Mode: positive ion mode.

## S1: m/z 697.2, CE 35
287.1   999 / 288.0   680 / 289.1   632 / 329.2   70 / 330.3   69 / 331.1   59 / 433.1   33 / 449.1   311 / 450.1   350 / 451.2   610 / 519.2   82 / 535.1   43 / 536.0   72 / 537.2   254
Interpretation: Ion formula C30H33O19+; adduct and structure open. A better scan would help confirm this. tR 38.3 min.
Ranked candidates for C30H33O19 [M]+: Cyanidin 3-O-(6''-malonyl-3''-glucosyl-glucoside), O=C(O)CC(=O)OCC1OC(Oc2cc3c(O)cc(O)cc3[o+]c2-c2ccc(O)c(O)c2)C(O)C(OC2OC(CO)C(O)C(O)C2O)C1O 11% | Cyanidin 3-(6''-malonylglucoside)-5-glucoside, O=C(O)CC(=O)OCC1OC(Oc2cc3c(OC4OC(CO)C(O)C(O)C4O)cc(O)cc3[o+]c2-c2ccc(O)c(O)c2)C(O)C(O)C1O 5% | O=C(O)CC(=O)OCC1OC(Oc2cc3c(O)cc(O)cc3[o+]c2-c2ccc(O)c(OC3OC(CO)C(O)C(O)C3O)c2)C(O)C(O)C1O 4% | other 80%

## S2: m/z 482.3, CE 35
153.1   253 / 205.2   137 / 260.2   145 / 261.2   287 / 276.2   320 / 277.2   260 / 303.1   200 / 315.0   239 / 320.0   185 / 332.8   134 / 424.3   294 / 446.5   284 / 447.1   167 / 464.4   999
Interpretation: Best ion formula, uncertain: C21H40NO11+. The call may need more than this one scan. tR 38.3 min.

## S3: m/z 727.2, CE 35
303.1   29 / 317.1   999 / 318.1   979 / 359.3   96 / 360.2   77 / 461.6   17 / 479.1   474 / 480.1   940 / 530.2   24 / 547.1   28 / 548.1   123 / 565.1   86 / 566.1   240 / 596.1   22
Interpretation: C31H35O20+; most likely C31H34O20 as [M+H]+. No structure assigned. A better scan would help confirm this. tR 38.5 min.
Ranked candidates: COc1cc(-c2oc3cc(OC4OC(CO)C(O)C(O)C4O)cc(O)c3c(=O)c2OC2OC(COC(=O)CC(=O)O)C(O)C(O)C2O)ccc1O as [M+H]+ (in silico) 8% | COc1cc(-c2[o+]c3cc(O)cc(OC4OC(COC(=O)CC(=O)O)C(O)C(O)C4O)c3cc2OC2OC(CO)C(O)C(O)C2O)cc(O)c1O as [M]+ 4% | other 88%

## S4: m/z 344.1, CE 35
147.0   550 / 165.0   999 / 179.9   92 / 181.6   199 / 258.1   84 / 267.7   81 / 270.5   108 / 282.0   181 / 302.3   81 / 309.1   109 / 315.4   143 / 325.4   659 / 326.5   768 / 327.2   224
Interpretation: Best ion formula, uncertain: C15H22NO8+. The call may need more than this one scan. tR 38.4 min.

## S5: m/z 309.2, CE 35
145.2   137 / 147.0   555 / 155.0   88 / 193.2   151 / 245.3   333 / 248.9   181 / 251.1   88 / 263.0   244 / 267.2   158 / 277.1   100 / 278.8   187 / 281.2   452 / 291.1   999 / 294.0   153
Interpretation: Best ion formula, uncertain: C14H29O7+. The call may need more than this one scan. tR 38.4 min.

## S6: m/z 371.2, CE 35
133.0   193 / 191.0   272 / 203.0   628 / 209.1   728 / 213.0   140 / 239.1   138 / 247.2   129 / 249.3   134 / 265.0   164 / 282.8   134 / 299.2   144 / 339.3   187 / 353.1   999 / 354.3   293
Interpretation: Best ion formula, uncertain: C19H31O7+. The call may need more than this one scan. tR 38.5 min.

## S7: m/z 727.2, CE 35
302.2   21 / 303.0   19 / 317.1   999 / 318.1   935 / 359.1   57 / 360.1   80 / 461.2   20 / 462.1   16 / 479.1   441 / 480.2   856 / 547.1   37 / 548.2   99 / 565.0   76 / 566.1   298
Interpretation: Ion formula C31H35O20+; adduct and structure open. A better scan would help confirm this. tR 38.6 min.

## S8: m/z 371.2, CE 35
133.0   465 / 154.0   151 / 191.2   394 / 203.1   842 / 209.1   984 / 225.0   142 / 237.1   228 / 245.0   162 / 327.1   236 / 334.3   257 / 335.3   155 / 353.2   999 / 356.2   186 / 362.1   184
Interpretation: Best ion formula, uncertain: C19H31O7+. The call may need more than this one scan. tR 38.5 min.

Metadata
Listed for the study as a whole: Petroselinum crispum, blank sample
Mass spectrometer: LTQ-FT (Thermo Fisher Scientific)
Sample metadata: tissue: shoot; organism: Petroselinum crispum; cultivar: Paramount; treatment: greenhouse grown, 15N labeled
Title: LC-MS analysis of parsley
